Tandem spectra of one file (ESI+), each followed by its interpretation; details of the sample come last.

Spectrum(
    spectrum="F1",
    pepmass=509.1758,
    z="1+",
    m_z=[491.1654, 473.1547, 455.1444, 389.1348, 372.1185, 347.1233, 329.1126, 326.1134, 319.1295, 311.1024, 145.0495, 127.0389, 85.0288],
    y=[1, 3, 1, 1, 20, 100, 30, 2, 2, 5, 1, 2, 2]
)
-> Tentative formulas, best first: C23H29N2O11+ 0.55. Top candidate: [M+H]+ of C23H28N2O11. If C23H29N2O11+: fragments: 347.1233 C17H19N2O6+, 329.1126 C17H17N2O5+, 311.1024 C17H15N2O4+. Precursor loses C6H10O5 to 347.1233, C6H12O6 to 329.1126. Observed at 249 s.

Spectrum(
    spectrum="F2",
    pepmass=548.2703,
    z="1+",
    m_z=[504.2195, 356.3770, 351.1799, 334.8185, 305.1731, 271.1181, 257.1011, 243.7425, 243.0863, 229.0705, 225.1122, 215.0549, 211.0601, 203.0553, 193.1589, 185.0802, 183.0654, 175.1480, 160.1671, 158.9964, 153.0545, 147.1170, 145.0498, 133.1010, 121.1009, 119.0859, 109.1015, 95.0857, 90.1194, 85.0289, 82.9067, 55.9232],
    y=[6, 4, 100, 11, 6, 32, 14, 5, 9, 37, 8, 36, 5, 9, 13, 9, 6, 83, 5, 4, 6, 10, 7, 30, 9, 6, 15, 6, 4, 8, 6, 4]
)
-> Ion C25H42NO12+, likely [M+NH4]+ of C25H38O12; structure open. Confidence 0.88. Observed at 263 s.
Fragment ions: m/z 85.0289 C4H5O2+; m/z 95.0857 C7H11+; m/z 109.1015 C8H13+; m/z 119.0859 C9H11+; m/z 121.1009 C9H13+; m/z 133.1010 C10H13+; m/z 145.0498 C6H9O4+; m/z 147.1170 C11H15+; m/z 153.0545 C8H9O3+; m/z 175.1480 C13H19+; m/z 183.0654 C9H11O4+; m/z 185.0802 C9H13O4+; m/z 193.1589 C13H21O+; m/z 203.0553 C8H11O6+; m/z 211.0601 C10H11O5+; m/z 215.0549 C9H11O6+; m/z 225.1122 C12H17O4+; m/z 229.0705 C10H13O6+; m/z 243.0863 C11H15O6+; m/z 257.1011 C12H17O6+; m/z 271.1181 C13H19O6+; m/z 351.1799 C19H27O6+

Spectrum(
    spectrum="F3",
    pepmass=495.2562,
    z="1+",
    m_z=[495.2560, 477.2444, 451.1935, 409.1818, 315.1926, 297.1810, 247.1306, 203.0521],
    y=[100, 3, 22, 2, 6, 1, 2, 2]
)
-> Ion C24H40NaO9+, likely [M+Na]+ of C24H40O9; structure open. This scan alone may not settle the call. Confidence 0.72. Observed at 261 s.
Fragment ions: m/z 203.0521 C6H12NaO6+; m/z 247.1306 C13H20NaO3+; m/z 315.1926 C18H28NaO3+; m/z 409.1818 C19H30NaO8+ loss of C5H10O; m/z 451.1935 C21H32NaO9+ loss of C3H8; m/z 477.2444 C24H38NaO8+ loss of H2O; m/z 495.2560 C24H40NaO9+ precursor

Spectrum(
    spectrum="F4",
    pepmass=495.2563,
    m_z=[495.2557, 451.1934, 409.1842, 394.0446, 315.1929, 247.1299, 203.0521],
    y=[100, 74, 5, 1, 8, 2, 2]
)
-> Ion C24H40NaO9+, likely [M+Na]+ of C24H40O9; structure open. This scan alone may not settle the call. Confidence 0.72. Observed at 262 s.
Fragment ions: m/z 315.1929 C18H28NaO3+; m/z 451.1934 C21H32NaO9+ loss of C3H8; m/z 495.2557 C24H40NaO9+ precursor

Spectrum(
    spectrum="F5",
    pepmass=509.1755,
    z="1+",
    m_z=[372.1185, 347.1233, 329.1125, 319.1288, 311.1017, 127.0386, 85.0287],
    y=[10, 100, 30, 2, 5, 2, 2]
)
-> Tentative composition C21H30N2NaO11+. This ion alone may not settle the call. Confidence 0.63. Observed at 248 s.
Fragment ions: m/z 311.1017 C15H16N2NaO4+; m/z 329.1125 C15H18N2NaO5+

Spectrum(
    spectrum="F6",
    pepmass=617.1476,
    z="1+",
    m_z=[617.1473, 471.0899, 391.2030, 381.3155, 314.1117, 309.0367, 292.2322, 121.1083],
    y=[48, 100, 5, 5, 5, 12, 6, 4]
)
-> Ion C27H30NaO15+, likely [M+Na]+ of C27H30O15; structure open. Confidence 0.74. Observed at 249 s.
Fragment ions: m/z 309.0367 C15H10NaO6+; m/z 471.0899 C21H20NaO11+; m/z 617.1473 C27H30NaO15+ precursor
Structure candidates for C27H30O15 [M+Na]+, most likely first: kaempferol 3-O-rhamnoside-7-O-glucoside, CC1OC(Oc2c(-c3ccc(O)cc3)oc3cc(OC4OC(CO)C(O)C(O)C4O)cc(O)c3c2=O)C(O)C(O)C1O: 0.42; CC1OC(Oc2cc(O)cc3oc(-c4ccc(O)cc4)c(OC4OC(CO)C(O)C(O)C4O)c(=O)c23)C(O)C(O)C1O: 0.07; CC1OC(Oc2cc(O)c3c(=O)c(O)c(-c4ccc(OC5OC(CO)C(O)C(O)C5O)cc4)oc3c2)C(O)C(O)C1O: 0.06; CC1OC(Oc2cc(O)c3c(=O)c(OC4OC(C(O)CO)C(O)C4O)c(-c4ccc(O)cc4)oc3c2)C(O)C(O)C1O: 0.06; CC1OC(OCC2OC(Oc3c(-c4ccc(O)c(O)c4)oc4cccc(O)c4c3=O)C(O)C(O)C2O)C(O)C(O)C1O: 0.05; other: 0.34

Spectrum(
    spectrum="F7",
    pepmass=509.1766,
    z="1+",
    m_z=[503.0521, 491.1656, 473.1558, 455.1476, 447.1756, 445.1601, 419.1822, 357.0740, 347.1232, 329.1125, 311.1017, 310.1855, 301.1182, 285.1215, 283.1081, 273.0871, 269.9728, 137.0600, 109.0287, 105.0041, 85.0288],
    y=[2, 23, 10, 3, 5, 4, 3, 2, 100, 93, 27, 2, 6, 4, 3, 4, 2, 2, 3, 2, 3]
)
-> Tentative composition C23H29N2O11+. Confidence 0.65. Observed at 246 s.
Fragment ions: m/z 273.0871 C14H13N2O4+; m/z 301.1182 C16H17N2O4+; m/z 311.1017 C17H15N2O4+; m/z 329.1125 C17H17N2O5+; m/z 347.1232 C17H19N2O6+; m/z 447.1756 C22H27N2O8+ loss of CH2O3; m/z 473.1558 C23H25N2O9+ loss of 2 H2O; m/z 491.1656 C23H27N2O10+ loss of H2O

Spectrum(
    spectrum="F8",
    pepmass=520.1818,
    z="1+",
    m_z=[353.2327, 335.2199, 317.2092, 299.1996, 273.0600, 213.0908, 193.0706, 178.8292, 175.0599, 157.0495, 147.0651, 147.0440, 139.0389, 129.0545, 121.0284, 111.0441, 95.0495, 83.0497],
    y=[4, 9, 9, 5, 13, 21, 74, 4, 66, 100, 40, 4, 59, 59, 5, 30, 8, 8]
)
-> Tentative composition C25H30NO11+. Confidence 0.51. Observed at 257 s.
Fragment ions: m/z 83.0497 C5H7O+; m/z 95.0495 C6H7O+; m/z 111.0441 C6H7O2+; m/z 121.0284 C7H5O2+; m/z 129.0545 C6H9O3+; m/z 139.0389 C7H7O3+; m/z 147.0651 C6H11O4+; m/z 157.0495 C7H9O4+; m/z 175.0599 C7H11O5+; m/z 193.0706 C7H13O6+; m/z 213.0908 C14H13O2+; m/z 273.0600 C11H13O8+; m/z 299.1996 C20H27O2+

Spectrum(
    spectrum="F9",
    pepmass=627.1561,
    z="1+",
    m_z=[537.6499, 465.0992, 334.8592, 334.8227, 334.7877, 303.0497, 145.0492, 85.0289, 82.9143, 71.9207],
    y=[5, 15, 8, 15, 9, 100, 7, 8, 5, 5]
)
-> Ion C27H31O17+, likely [M+H]+ of C27H30O17; structure open. This scan alone may not settle the call. Confidence 0.80. Observed at 250 s.
Fragment ions: m/z 85.0289 C4H5O2+; m/z 145.0492 C6H9O4+; m/z 303.0497 C15H11O7+

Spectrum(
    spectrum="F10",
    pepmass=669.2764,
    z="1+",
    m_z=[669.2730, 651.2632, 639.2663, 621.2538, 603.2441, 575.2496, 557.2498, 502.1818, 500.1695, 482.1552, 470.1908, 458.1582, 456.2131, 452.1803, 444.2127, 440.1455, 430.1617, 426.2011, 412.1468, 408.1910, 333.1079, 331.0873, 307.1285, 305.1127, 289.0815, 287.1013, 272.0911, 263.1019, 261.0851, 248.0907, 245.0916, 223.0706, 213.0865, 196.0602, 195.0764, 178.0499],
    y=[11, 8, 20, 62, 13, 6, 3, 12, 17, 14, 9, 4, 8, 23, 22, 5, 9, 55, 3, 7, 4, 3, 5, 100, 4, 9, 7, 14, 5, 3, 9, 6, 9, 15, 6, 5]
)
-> Tentative formulas, best first: C33H41N4O11+ 0.15. Precursor loses CH2O to 639.2663. Observed at 263 s.

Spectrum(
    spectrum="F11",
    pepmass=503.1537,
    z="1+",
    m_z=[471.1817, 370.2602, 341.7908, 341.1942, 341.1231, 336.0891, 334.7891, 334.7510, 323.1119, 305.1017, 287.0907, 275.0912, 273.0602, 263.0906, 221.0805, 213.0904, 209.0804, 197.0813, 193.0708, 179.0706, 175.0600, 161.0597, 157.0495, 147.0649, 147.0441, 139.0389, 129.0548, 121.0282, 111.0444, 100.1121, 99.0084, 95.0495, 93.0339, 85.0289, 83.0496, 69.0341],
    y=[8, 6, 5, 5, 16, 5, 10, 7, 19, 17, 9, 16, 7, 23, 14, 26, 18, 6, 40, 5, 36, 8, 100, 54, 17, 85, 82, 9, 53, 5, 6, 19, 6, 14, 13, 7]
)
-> Ion C25H27O11+, likely [M+H]+ of C25H26O11; structure open. Confidence 0.82. Observed at 256 s.
Fragment ions: m/z 69.0341 C4H5O+; m/z 83.0496 C5H7O+; m/z 85.0289 C4H5O2+; m/z 93.0339 C6H5O+; m/z 95.0495 C6H7O+; m/z 99.0084 C4H3O3+; m/z 111.0444 C6H7O2+; m/z 121.0282 C7H5O2+; m/z 129.0548 C6H9O3+; m/z 139.0389 C7H7O3+; m/z 147.0441 C9H7O2+; m/z 147.0649 C6H11O4+; m/z 157.0495 C7H9O4+; m/z 161.0597 C10H9O2+; m/z 175.0600 C7H11O5+; m/z 179.0706 C10H11O3+; m/z 193.0708 C7H13O6+; m/z 197.0813 C10H13O4+; m/z 209.0804 C11H13O4+; m/z 213.0904 C14H13O2+; m/z 221.0805 C12H13O4+; m/z 263.0906 C14H15O5+; m/z 273.0602 C11H13O8+; m/z 275.0912 C15H15O5+; m/z 287.0907 C16H15O5+; m/z 305.1017 C16H17O6+; m/z 323.1119 C16H19O7+; m/z 341.1231 C16H21O8+

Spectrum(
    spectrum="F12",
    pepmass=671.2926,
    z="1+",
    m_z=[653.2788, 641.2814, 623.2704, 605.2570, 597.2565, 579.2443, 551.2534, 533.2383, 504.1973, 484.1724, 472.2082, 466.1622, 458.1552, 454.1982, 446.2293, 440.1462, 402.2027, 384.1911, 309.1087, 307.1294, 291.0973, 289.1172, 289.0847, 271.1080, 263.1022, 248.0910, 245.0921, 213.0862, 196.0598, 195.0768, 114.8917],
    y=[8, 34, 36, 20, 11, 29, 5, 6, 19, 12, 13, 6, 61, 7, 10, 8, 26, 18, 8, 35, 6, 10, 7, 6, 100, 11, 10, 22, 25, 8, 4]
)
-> Tentative composition C32H47O15+. This scan alone may not settle the call. Some main peaks are unassigned, so the spectrum may be mixed. Observed at 253 s.

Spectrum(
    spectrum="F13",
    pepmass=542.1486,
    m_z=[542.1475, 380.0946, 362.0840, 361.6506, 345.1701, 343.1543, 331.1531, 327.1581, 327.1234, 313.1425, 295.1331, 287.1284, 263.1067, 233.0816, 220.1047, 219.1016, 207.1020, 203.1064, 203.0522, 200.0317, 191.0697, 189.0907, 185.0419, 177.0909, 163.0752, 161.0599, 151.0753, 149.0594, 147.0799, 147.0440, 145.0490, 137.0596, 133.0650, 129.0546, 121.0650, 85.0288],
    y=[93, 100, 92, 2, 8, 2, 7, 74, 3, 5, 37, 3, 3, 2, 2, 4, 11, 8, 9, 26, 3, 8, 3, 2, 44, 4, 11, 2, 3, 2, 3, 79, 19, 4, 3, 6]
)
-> Ion C21H29NNaO14+, likely [M+Na]+ of C21H29NO14; structure open. Confidence 0.78. Observed at 251 s.
Fragment ions: m/z 85.0288 C4H5O2+; m/z 129.0546 C6H9O3+; m/z 133.0650 C9H9O+; m/z 137.0596 C8H9O2+; m/z 151.0753 C9H11O2+; m/z 163.0752 C10H11O2+; m/z 189.0907 C12H13O2+; m/z 200.0317 C9H7NNaO3+; m/z 203.0522 C6H12NaO6+; m/z 203.1064 C13H15O2+; m/z 207.1020 C12H15O3+; m/z 295.1331 C19H19O3+; m/z 362.0840 C15H17NNaO8+; m/z 380.0946 C15H19NNaO9+; m/z 542.1475 C21H29NNaO14+ precursor

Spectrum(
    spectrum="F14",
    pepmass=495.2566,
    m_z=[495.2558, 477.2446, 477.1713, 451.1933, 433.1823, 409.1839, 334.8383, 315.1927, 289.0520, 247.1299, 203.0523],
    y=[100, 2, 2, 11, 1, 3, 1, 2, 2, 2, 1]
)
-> Ion C24H40NaO9+, likely [M+Na]+ of C24H40O9; structure open. Confidence 0.78. Observed at 260 s.
Fragment ions: m/z 203.0523 C6H12NaO6+; m/z 247.1299 C13H20NaO3+; m/z 289.0520 C9H14NaO9+; m/z 315.1927 C18H28NaO3+; m/z 451.1933 C21H32NaO9+ loss of C3H8; m/z 477.2446 C24H38NaO8+ loss of H2O; m/z 495.2558 C24H40NaO9+ precursor

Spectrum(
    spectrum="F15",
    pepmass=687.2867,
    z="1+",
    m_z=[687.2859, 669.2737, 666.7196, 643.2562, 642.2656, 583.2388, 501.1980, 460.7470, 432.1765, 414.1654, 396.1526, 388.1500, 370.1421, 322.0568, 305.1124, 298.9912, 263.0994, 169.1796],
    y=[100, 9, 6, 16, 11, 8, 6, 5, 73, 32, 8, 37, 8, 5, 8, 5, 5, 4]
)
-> Tentative composition C32H47O16+. This ion alone may not settle the call. Confidence 0.79. Observed at 248 s.
Fragment ions: m/z 370.1421 C21H22O6+•; m/z 388.1500 C21H24O7+•; m/z 414.1654 C23H26O7+•; m/z 432.1765 C23H28O8+•; m/z 501.1980 C23H33O12+; m/z 583.2388 C28H39O13+; m/z 669.2737 C32H45O15+ loss of H2O; m/z 687.2859 C32H47O16+ precursor

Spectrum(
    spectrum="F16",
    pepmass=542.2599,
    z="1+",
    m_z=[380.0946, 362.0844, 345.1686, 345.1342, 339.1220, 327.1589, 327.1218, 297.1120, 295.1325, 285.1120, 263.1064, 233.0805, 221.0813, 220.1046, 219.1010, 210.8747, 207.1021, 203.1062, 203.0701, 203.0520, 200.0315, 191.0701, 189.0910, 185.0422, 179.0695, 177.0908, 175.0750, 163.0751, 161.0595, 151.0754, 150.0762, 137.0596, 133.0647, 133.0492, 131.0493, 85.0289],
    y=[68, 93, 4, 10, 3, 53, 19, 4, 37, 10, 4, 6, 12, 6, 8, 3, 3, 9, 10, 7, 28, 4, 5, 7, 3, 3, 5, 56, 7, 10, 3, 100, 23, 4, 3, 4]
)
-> [M+NH4]+ of C26H36O11; a weak lead is Secoisolariciresinol monoglucoside, COc1cc(CC(CO)C(COC2OC(CO)C(O)C(O)C2O)Cc2ccc(O)c(OC)c2)ccc1O or something close to it. Likely class: Lignan glycosides. Confidence 0.52. Observed at 253 s.
Fragment ions: m/z 85.0289 C4H5O2+; m/z 133.0647 C9H9O+; m/z 137.0596 C8H9O2+; m/z 151.0754 C9H11O2+; m/z 161.0595 C10H9O2+; m/z 163.0751 C10H11O2+; m/z 175.0750 C11H11O2+; m/z 189.0910 C12H13O2+; m/z 191.0701 C11H11O3+; m/z 200.0315 C8H8O6+•; m/z 203.0701 C12H11O3+; m/z 203.1062 C13H15O2+; m/z 219.1010 C13H15O3+; m/z 221.0813 C12H13O4+; m/z 233.0805 C13H13O4+; m/z 263.1064 C18H15O2+; m/z 285.1120 C17H17O4+; m/z 295.1325 C19H19O3+; m/z 362.0844 C14H18O11+•
Structure candidates for C26H36O11 [M+NH4]+, most likely first: Secoisolariciresinol monoglucoside, COc1cc(CC(CO)C(COC2OC(CO)C(O)C(O)C2O)Cc2ccc(O)c(OC)c2)ccc1O: 0.41; COc1cc(CC(CO)C(CO)Cc2ccc(OC3OC(CO)C(O)C(O)C3O)c(OC)c2)ccc1O: 0.11; other: 0.48

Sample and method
Source: Dryopteris
Acquired on: Orbitrap Fusion
Sample: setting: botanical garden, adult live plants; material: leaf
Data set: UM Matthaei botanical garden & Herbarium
